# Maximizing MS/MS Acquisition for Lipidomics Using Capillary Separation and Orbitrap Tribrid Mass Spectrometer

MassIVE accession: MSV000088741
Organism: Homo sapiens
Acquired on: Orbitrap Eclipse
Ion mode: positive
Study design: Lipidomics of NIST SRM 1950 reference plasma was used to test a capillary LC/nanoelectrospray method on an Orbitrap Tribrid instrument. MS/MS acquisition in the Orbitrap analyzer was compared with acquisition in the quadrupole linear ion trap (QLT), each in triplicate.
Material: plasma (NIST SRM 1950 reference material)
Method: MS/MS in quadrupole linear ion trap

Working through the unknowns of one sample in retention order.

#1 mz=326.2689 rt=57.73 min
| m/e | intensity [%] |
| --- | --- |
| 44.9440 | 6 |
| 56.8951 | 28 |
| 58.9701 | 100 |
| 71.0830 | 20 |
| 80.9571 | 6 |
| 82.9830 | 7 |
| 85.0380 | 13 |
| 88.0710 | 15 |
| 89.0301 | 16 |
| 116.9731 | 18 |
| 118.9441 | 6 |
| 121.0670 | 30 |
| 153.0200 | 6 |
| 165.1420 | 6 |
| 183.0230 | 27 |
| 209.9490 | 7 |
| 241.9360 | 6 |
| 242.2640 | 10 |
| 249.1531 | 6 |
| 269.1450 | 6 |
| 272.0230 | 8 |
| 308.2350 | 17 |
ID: Best ion formula, uncertain: C19H36NO3+. Much of the strong signal is not assigned to this ion.

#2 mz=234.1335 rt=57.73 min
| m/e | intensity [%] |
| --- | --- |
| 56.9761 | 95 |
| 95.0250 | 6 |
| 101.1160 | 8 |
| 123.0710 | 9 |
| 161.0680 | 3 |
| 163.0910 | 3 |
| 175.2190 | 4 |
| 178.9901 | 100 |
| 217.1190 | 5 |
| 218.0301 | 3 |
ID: Best ion formula, uncertain: C10H20NO5+. This ion alone may not settle the call. Much of the strong signal is not assigned to this ion.

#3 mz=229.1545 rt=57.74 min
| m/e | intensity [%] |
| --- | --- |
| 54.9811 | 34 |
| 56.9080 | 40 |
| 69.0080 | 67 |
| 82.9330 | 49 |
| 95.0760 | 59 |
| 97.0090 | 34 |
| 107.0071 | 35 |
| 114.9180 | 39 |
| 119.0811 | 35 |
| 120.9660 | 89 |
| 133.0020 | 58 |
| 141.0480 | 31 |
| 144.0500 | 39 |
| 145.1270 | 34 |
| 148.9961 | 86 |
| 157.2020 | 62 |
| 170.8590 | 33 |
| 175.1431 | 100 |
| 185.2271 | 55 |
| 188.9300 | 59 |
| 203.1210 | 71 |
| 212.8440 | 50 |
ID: Best ion formula, uncertain: C11H21N2O3+. A better scan would help confirm this. Much of the strong signal is not assigned to this ion.

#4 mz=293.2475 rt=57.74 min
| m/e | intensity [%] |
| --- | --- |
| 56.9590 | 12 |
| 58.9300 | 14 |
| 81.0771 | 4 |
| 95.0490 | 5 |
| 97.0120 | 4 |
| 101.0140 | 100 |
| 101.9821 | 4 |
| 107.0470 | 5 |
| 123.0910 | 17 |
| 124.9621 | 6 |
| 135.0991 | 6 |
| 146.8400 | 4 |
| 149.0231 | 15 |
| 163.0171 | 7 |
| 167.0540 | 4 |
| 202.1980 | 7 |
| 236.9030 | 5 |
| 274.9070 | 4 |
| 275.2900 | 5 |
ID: No confident match or formula.

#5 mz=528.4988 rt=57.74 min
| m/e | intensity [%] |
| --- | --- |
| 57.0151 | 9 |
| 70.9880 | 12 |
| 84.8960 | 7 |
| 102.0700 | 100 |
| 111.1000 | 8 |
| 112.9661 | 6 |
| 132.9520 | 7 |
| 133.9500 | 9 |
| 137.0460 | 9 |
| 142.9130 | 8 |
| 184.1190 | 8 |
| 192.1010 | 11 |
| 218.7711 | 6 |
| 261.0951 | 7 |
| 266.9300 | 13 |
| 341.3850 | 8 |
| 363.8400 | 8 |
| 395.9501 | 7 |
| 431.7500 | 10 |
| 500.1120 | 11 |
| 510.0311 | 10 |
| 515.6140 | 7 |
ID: Best ion formula, uncertain: C32H66NO4+. Much of the strong signal is not assigned to this ion.

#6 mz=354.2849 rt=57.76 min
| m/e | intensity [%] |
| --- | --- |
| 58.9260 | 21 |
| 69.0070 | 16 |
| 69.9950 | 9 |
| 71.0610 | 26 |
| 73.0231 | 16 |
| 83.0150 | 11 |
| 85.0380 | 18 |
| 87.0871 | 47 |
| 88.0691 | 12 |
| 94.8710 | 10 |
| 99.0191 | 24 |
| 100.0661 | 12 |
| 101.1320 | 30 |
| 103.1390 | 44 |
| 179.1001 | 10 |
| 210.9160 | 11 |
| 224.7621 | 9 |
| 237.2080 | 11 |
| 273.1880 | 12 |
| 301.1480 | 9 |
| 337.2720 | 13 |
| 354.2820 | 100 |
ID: No confident match or formula.

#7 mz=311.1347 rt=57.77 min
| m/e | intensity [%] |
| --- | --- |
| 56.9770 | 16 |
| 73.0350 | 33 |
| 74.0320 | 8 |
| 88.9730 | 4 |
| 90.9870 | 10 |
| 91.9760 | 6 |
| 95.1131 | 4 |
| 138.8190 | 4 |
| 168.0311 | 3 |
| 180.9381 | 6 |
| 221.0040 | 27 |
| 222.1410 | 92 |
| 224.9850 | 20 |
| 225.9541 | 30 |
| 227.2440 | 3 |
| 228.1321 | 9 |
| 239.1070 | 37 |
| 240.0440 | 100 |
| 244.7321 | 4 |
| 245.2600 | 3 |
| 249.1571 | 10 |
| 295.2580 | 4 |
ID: Reads as siloxane background ion. A better scan would help confirm this. Confidence 0.93.

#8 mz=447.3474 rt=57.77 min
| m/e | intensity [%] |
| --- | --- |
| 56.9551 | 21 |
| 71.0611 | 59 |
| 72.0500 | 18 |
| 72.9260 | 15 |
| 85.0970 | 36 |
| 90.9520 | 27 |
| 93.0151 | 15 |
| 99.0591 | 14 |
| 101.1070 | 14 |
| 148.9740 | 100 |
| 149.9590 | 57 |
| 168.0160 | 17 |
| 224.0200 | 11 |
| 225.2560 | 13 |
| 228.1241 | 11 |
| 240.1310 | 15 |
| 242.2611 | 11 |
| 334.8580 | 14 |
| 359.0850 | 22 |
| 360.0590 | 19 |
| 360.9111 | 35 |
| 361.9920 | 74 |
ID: Best ion formula, uncertain: C28H47O4+. Much of the strong signal is not assigned to this ion.

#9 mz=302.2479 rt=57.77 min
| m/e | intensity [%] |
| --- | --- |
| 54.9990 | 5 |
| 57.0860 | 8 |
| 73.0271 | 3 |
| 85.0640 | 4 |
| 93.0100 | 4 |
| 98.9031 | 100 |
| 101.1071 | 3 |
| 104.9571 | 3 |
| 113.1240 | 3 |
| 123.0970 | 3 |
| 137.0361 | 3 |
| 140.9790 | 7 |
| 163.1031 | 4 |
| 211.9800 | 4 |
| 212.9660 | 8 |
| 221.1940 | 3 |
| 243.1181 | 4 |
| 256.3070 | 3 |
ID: Best ion formula, uncertain: C20H32NO+. Much of the strong signal is not assigned to this ion.

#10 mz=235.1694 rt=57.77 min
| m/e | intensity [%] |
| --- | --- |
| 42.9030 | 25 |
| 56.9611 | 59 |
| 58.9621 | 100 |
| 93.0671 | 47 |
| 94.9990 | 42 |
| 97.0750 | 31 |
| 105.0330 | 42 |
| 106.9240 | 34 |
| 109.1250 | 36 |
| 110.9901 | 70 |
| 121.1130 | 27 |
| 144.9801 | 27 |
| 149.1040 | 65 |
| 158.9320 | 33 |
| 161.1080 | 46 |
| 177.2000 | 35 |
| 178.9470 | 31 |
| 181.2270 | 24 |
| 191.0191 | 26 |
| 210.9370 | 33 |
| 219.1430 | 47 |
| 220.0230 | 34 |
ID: Best ion formula, uncertain: C15H23O2+. Much of the strong signal is not assigned to this ion.

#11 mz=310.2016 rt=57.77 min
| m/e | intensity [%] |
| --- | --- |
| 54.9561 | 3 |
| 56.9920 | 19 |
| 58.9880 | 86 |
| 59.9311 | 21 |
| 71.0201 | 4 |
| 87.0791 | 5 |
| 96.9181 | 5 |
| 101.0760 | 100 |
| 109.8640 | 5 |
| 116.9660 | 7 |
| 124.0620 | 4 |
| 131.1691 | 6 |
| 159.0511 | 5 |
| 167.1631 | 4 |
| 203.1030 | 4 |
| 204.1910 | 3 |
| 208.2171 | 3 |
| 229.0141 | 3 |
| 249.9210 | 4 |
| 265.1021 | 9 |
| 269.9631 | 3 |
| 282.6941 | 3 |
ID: Best ion formula, uncertain: C17H28NO4+. A better scan would help confirm this. Much of the strong signal is not assigned to this ion.

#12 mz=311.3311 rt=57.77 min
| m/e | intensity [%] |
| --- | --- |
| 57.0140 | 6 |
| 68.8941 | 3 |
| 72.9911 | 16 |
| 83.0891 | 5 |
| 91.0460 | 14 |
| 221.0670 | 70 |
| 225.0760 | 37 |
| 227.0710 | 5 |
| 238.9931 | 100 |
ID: Reads as siloxane background ion. A better scan would help confirm this. Confidence 0.93.

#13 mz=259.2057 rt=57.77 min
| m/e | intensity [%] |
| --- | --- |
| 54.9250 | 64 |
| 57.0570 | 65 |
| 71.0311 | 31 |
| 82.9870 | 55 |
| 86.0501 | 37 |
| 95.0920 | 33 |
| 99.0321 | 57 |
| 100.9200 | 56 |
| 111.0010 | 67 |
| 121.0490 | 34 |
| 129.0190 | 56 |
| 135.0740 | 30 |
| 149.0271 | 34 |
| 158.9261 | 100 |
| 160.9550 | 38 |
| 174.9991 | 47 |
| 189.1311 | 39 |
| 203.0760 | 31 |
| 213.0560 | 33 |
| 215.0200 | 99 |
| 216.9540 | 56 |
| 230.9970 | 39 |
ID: Best ion formula, uncertain: C18H27O+. A better scan would help confirm this. Much of the strong signal is not assigned to this ion.

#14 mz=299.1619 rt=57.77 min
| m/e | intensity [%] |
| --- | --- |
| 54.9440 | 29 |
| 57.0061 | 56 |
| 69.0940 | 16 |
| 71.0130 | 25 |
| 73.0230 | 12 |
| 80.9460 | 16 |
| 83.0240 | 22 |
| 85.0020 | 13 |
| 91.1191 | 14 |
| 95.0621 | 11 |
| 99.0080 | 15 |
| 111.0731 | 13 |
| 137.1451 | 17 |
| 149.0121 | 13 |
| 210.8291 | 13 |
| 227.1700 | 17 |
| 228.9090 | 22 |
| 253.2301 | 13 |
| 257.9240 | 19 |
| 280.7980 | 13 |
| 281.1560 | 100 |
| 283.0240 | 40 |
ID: Unassigned.

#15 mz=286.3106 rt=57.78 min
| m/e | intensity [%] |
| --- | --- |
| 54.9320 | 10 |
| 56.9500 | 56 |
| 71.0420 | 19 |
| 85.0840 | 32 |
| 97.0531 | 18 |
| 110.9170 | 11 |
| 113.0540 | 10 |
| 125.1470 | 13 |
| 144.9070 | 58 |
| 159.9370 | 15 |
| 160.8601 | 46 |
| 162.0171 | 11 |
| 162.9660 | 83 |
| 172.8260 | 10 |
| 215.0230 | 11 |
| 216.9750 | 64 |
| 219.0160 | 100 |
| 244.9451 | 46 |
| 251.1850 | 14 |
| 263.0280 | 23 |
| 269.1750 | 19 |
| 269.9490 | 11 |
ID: Best ion formula, uncertain: C18H40NO+. Much of the strong signal is not assigned to this ion.

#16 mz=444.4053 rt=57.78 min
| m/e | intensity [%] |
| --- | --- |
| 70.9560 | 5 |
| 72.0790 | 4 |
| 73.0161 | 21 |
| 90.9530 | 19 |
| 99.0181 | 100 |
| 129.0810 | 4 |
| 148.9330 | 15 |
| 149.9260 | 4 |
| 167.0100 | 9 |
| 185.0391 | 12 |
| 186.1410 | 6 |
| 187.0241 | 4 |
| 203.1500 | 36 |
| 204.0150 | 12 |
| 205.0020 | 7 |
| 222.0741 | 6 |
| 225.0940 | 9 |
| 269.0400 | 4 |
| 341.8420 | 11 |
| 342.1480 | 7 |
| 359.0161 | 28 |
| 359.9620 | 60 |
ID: Composition C26H54NO4+; not identified further. A better scan would help confirm this. Much of the strong signal is not assigned to this ion.

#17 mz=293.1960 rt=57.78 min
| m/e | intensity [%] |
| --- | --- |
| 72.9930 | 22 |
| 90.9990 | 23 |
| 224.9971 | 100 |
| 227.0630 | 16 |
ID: Best ion formula, uncertain: C14H29O6+. Much of the strong signal is not assigned to this ion.

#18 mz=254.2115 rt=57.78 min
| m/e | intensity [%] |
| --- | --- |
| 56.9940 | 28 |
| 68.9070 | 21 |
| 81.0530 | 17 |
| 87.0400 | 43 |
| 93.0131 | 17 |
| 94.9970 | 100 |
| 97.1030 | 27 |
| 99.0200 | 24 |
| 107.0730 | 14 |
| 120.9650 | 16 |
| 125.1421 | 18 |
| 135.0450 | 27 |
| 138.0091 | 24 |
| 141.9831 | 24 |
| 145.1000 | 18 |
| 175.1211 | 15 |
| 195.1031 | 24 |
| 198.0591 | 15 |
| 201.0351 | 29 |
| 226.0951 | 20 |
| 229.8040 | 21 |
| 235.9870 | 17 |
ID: Best ion formula, uncertain: C15H28NO2+. Much of the strong signal is not assigned to this ion.

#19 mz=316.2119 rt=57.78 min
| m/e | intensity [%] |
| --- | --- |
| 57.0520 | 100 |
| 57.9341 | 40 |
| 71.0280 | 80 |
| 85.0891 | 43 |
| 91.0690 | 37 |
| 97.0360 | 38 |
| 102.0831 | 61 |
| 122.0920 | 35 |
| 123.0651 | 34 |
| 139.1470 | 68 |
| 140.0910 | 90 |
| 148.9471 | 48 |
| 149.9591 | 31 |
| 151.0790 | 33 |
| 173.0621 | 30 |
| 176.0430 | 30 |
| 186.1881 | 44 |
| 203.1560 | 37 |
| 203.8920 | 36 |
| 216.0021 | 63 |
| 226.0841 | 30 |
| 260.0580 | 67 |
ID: Peaks explained: 139.1470 C10H19+, 123.0651 C4H11O4+. Best ion formula, uncertain: C16H30NO5+. Much of the strong signal is not assigned to this ion.

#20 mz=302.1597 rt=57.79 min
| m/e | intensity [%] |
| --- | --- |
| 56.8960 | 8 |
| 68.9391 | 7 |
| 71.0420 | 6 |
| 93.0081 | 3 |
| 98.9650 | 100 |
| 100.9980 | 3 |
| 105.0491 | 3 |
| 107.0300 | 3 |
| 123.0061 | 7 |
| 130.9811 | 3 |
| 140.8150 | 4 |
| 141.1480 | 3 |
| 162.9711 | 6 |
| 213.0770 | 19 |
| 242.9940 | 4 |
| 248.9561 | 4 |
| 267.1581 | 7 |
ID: Composition C14H24NO6+; not identified further. A better scan would help confirm this. Much of the strong signal is not assigned to this ion.

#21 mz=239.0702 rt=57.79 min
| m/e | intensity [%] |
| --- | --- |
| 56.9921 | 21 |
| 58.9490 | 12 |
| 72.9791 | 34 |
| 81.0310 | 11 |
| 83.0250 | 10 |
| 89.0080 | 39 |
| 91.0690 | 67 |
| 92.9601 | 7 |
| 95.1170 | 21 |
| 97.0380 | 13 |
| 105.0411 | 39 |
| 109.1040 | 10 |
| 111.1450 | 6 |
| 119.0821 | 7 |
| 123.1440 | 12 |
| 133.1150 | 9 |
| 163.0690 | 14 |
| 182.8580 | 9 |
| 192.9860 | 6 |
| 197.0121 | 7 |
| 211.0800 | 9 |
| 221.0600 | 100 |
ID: Mass differences fit H2O to 221.0600. Best ion formula, uncertain: C15H11O3+. Much of the strong signal is not assigned to this ion.

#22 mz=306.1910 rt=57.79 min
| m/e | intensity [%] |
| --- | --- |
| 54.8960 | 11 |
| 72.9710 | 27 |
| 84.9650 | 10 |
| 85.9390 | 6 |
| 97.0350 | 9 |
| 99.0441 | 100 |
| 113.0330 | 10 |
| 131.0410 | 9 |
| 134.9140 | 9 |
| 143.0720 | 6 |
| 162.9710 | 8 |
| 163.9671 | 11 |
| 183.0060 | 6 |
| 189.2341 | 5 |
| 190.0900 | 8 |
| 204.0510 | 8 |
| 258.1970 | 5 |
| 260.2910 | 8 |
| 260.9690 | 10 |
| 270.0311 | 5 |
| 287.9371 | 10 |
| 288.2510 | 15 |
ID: Best ion formula, uncertain: C14H28NO6+. Confidence 0.85.
